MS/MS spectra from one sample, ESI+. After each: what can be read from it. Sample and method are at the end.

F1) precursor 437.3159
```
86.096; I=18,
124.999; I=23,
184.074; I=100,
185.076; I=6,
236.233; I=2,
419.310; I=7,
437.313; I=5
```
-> A weak lead: LSM 16:1;O2, C21H45N2O5P, [M+H]+. RT = 3.2 min.
Peaks:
- 86.096 = C5H12N+
- 184.074 = C5H15NO4P+
- 437.313 = precursor

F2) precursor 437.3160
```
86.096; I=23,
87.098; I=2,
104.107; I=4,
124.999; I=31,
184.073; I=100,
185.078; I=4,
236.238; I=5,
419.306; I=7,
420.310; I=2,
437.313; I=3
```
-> A weak lead: LSM 16:1;O2, C21H45N2O5P, [M+H]+. RT = 3.3 min.
Peaks:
- 86.096 = C5H12N+
- 104.107 = C5H14NO+
- 184.073 = C5H15NO4P+
- 236.238 = C16H30N+
- 419.306 = C21H44N2O4P+ (loss of H2O)
- 437.313 = precursor

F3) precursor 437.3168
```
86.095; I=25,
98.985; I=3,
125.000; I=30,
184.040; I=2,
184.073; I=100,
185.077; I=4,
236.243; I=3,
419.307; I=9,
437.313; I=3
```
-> A weak lead: LSM 16:1;O2, C21H45N2O5P, [M+H]+. RT = 3.3 min.
Peaks:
- 184.073 = C5H15NO4P+
- 419.307 = C21H44N2O4P+ (loss of H2O)
- 437.313 = precursor

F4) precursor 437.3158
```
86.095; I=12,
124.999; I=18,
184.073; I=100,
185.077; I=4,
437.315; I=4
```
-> A weak lead: LSM 16:1;O2, C21H45N2O5P, [M+H]+. RT = 3.4 min.
Peaks:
- 86.095 = C5H12N+
- 184.073 = C5H15NO4P+
- 437.315 = precursor

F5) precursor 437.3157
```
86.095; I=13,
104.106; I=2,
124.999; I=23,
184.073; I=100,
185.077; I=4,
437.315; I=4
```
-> A weak lead: LSM 16:1;O2, C21H45N2O5P, [M+H]+. RT = 3.4 min.
Peaks:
- 86.095 = C5H12N+
- 184.073 = C5H15NO4P+
- 437.315 = precursor

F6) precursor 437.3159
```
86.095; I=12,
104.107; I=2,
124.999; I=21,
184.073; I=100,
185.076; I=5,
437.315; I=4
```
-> A weak lead: LSM 16:1;O2, C21H45N2O5P, [M+H]+. RT = 3.4 min.
Peaks:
- 184.073 = C5H15NO4P+
- 437.315 = precursor

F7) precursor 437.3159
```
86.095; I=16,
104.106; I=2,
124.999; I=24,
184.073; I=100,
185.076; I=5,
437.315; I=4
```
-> A weak lead: LSM 16:1;O2, C21H45N2O5P, [M+H]+. RT = 3.4 min.
Peaks:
- 86.095 = C5H12N+
- 184.073 = C5H15NO4P+
- 437.315 = precursor

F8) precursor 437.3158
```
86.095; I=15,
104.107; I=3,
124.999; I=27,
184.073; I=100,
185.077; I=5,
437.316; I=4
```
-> A weak lead: LSM 16:1;O2, C21H45N2O5P, [M+H]+. RT = 3.4 min.
Peaks:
- 86.095 = C5H12N+
- 184.073 = C5H15NO4P+
- 437.316 = precursor

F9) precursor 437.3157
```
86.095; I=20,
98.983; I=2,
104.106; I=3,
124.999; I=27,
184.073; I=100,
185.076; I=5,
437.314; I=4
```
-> A weak lead: LSM 16:1;O2, C21H45N2O5P, [M+H]+. RT = 3.5 min.
Peaks:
- 86.095 = C5H12N+
- 184.073 = C5H15NO4P+
- 437.314 = precursor

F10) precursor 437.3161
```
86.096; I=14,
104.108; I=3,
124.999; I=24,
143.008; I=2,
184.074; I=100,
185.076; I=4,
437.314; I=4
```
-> A weak lead: LSM 16:1;O2, C21H45N2O5P, [M+H]+. RT = 3.5 min.
Peaks:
- 86.096 = C5H12N+
- 184.074 = C5H15NO4P+
- 437.314 = precursor

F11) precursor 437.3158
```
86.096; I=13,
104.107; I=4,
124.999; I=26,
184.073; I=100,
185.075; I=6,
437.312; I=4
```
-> A weak lead: LSM 16:1;O2, C21H45N2O5P, [M+H]+. RT = 3.5 min.
Peaks:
- 86.096 = C5H12N+
- 184.073 = C5H15NO4P+
- 437.312 = precursor

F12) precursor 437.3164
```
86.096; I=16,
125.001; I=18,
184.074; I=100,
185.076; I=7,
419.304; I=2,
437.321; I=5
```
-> A weak lead: LSM 16:1;O2, C21H45N2O5P, [M+H]+. RT = 3.5 min.
Peaks:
- 86.096 = C5H12N+
- 125.001 = C2H6O4P+
- 184.074 = C5H15NO4P+

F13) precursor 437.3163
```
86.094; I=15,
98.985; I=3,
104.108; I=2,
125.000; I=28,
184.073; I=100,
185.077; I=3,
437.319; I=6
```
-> A weak lead: LSM 16:1;O2, C21H45N2O5P, [M+H]+. RT = 3.5 min.
Peaks:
- 184.073 = C5H15NO4P+
- 437.319 = precursor

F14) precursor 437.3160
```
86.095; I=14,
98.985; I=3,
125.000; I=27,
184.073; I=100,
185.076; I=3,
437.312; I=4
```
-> A weak lead: LSM 16:1;O2, C21H45N2O5P, [M+H]+. RT = 3.5 min.
Peaks:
- 86.095 = C5H12N+
- 184.073 = C5H15NO4P+
- 437.312 = precursor

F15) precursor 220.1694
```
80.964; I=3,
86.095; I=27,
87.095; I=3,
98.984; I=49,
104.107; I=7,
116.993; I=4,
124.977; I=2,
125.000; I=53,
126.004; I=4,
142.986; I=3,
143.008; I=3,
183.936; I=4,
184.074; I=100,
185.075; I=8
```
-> Fragments with one fitting formula: 86.095 C5H12N+. Formula: undetermined. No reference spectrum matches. RT = 3.6 min

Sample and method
Mass spectrometer: Maxis II HD
Preparation in this study: Commercial lipid standards diluted in solvent, 5 uL injected, positive ion mode on a Maxis II HD qTOF.
Run type: standard
Method: positive mode, Maxis II HD qTOF
Data set: Lipid standards and lipid mixtures
Accession: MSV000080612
